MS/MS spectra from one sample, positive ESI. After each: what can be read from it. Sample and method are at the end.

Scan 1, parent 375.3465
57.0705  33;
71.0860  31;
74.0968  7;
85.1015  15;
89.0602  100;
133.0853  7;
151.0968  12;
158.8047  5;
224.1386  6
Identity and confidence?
Tentatively 1-[2-[2-(2-butoxyethoxy)ethoxy]ethoxy]dodecane, CCCCCCCCCCCCOCCOCCOCCOCCCC or a related isomer (C22H46O4, [M+H]+). Retention time: 13.4 min.
Possible structures for C22H46O4 [M+H]+ (probability): 61% 1-[2-[2-(2-butoxyethoxy)ethoxy]ethoxy]dodecane, CCCCCCCCCCCCOCCOCCOCCOCCCC | 9% 2-[2-(2-hexadecoxyethoxy)ethoxy]ethanol, CCCCCCCCCCCCCCCCOCCOCCOCCO | 30% none of these
Peak formulas, by exact mass: 151.0968 = C6H15O4+ | 85.1015 = C6H13+ | 71.0860 = C5H11+ | 57.0705 = C4H9+

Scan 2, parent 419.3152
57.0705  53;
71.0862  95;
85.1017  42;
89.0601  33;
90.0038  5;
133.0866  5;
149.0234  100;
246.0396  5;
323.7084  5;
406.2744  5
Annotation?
Fragments with one fitting formula: 89.0601 C4H9O2+, 85.1017 C6H13+. Often a marker: 89.0601 (polyethylene glycol unit); isomers are possible. Retention time: 13.4 min.

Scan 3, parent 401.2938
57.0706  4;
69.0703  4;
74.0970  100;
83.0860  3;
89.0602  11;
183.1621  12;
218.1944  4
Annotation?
Fragments with one fitting formula: 89.0602 C4H9O2+, 74.0970 C4H12N+. Retention time: 13.5 min.

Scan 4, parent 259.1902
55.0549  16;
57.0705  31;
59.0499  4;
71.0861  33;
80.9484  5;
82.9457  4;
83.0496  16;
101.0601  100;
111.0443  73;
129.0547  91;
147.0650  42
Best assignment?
[M+H]+ of C14H26O4; probably Mono(2-ethylhexyl) adipate, CCCCC(CC)COC(=O)CCCCC(=O)O or a near isomer. Retention time: 13.6 min.
Possible structures for C14H26O4 [M+H]+ (probability): 40% Mono(2-ethylhexyl) adipate, CCCCC(CC)COC(=O)CCCCC(=O)O | 4% Diisobutyl adipate, CC(C)COC(=O)CCCCC(=O)OCC(C)C | 56% none of these
Peak formulas, by exact mass: 147.0650 = C6H11O4+ | 129.0547 = C6H9O3+ | 111.0443 = C6H7O2+ | 101.0601 = C5H9O2+ | 83.0496 = C5H7O+ | 71.0861 = C5H11+ | 57.0705 = C4H9+ | 55.0549 = C4H7+

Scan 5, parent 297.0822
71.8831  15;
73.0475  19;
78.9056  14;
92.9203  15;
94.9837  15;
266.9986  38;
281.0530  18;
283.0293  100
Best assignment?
Reads as iron adduct ion (FeC10H25O4S+). Retention time: 13.6 min.

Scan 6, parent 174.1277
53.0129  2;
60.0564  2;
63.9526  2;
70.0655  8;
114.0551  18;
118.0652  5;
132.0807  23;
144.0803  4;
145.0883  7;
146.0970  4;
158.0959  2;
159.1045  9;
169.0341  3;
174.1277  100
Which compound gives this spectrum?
[M+H]+ of C12H15N, probably 2,2,4-Trimethyl-1,2-dihydroquinoline, CC1=CC(C)(C)Nc2ccccc21. Retention time: 13.7 min.
Possible structures for C12H15N [M+H]+ (probability): 74% 2,2,4-Trimethyl-1,2-dihydroquinoline, CC1=CC(C)(C)Nc2ccccc21 | 26% none of these
Peak formulas, by exact mass: 174.1277 = C12H16N+ (precursor) | 159.1045 = C11H13N+• | 158.0959 = C11H12N+ (loss of CH4) | 146.0970 = C10H12N+ (loss of C2H4) | 145.0883 = C10H11N+• | 144.0803 = C10H10N+ (loss of C2H6) | 132.0807 = C9H10N+ (loss of C3H6) | 118.0652 = C8H8N+ (loss of C4H8) | 70.0655 = C4H8N+

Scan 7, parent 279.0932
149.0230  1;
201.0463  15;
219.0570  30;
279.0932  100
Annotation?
Tentative composition C18H16OP+. Retention time: 13.7 min.

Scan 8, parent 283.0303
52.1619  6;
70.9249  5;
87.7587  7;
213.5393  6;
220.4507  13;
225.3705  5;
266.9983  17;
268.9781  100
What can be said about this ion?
Reads as inorganic or metal-containing ion. A better scan would help confirm this. Retention time: 13.7 min.

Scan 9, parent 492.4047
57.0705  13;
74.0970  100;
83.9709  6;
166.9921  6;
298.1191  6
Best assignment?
Fragments with one fitting formula: 74.0970 C4H12N+. Candidate ion formulas, none certain: C30H54NO4+ (score 0.49, explains 48%). Retention time: 13.8 min.

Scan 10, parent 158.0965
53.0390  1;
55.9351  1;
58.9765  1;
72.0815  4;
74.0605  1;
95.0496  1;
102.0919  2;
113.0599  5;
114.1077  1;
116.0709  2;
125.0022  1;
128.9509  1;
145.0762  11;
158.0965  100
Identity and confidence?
Tentative composition C11H12N+. May be an in-source fragment. Retention time: 13.9 min.

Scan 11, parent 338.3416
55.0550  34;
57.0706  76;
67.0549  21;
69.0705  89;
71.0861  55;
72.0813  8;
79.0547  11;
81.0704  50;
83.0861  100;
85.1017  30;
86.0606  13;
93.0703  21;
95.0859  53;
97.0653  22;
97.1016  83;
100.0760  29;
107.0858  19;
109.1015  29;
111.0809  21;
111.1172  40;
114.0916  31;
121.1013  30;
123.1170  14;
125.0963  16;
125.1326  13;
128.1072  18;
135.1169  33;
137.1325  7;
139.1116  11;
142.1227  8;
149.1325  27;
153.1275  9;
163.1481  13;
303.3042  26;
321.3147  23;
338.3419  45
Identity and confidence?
Likely the lipid FA 22:1 amide (C22H43NO, [M+H]+). Retention time: 13.9 min.
Peak formulas, by exact mass: 338.3419 = C22H44NO+ (precursor) | 321.3147 = C22H41O+ (loss of NH3) | 303.3042 = C22H39+ (loss of H2O + NH3) | 163.1481 = C12H19+ | 153.1275 = C10H17O+ | 149.1325 = C11H17+ | 142.1227 = C8H16NO+ | 139.1116 = C9H15O+ | 137.1325 = C10H17+ | 135.1169 = C10H15+ | 128.1072 = C7H14NO+ | 125.1326 = C9H17+ | 125.0963 = C8H13O+ | 123.1170 = C9H15+ | 121.1013 = C9H13+ | 114.0916 = C6H12NO+ | 111.1172 = C8H15+ | 111.0809 = C7H11O+ | 109.1015 = C8H13+ | 107.0858 = C8H11+ | 100.0760 = C5H10NO+ | 97.1016 = C7H13+ | 97.0653 = C6H9O+ | 95.0859 = C7H11+ | 93.0703 = C7H9+ | 86.0606 = C4H8NO+ | 85.1017 = C6H13+ | 83.0861 = C6H11+ | 81.0704 = C6H9+ | 79.0547 = C6H7+ | 72.0813 = C4H10N+ | 71.0861 = C5H11+ | 69.0705 = C5H9+ | 67.0549 = C5H7+ | 57.0706 = C4H9+ | 55.0550 = C4H7+

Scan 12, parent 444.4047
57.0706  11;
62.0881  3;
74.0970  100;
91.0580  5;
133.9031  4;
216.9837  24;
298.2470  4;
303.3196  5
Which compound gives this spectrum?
Tentative composition C26H54NO4+. Retention time: 14.0 min.
Peak formulas, by exact mass: 74.0970 = C4H12N+ | 57.0706 = C4H9+

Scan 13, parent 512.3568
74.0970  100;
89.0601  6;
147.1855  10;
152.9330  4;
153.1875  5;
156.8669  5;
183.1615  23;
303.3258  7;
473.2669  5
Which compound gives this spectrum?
Fragments with one fitting formula: 89.0601 C4H9O2+, 74.0970 C4H12N+. Candidate ion formulas, none certain: C28H50NO7+ (score 0.15, explains 54%). Retention time: 14.2 min.

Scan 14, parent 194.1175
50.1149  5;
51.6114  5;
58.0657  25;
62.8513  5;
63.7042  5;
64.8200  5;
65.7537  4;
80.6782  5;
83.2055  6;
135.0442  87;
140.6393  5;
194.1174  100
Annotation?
Ion C11H16NO2+, likely [M]+ of C11H16NO2; structure open. Retention time: 14.2 min.
Possible structures for C11H16NO2 [M]+ (probability): 57% (4-carboxyphenyl)methyl-trimethylazanium, C[N+](C)(C)Cc1ccc(C(=O)O)cc1 | 6% (3-carboxyphenyl)methyl-trimethylazanium, C[N+](C)(C)Cc1cccc(C(=O)O)c1 | 37% none of these
Peak formulas, by exact mass: 194.1174 = C11H16NO2+ (precursor) | 135.0442 = C8H7O2+ (loss of C3H9N) | 58.0657 = C3H8N+

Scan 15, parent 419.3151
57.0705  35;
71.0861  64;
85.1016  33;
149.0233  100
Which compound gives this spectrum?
Fragments with one fitting formula: 85.1016 C6H13+, 71.0861 C5H11+. Retention time: 14.4 min.

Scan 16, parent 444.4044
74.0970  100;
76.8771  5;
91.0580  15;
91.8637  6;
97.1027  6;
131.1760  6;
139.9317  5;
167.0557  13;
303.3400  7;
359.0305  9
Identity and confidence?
Fragments with one fitting formula: 74.0970 C4H12N+. Candidate ion formulas, none certain: C26H54NO4+ (score 0.31, explains 29%). Retention time: 14.5 min.

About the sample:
MS platform: Q Exactive HF
Preparation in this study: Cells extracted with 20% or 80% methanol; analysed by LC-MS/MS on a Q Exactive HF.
Run type: pooled QC
Title: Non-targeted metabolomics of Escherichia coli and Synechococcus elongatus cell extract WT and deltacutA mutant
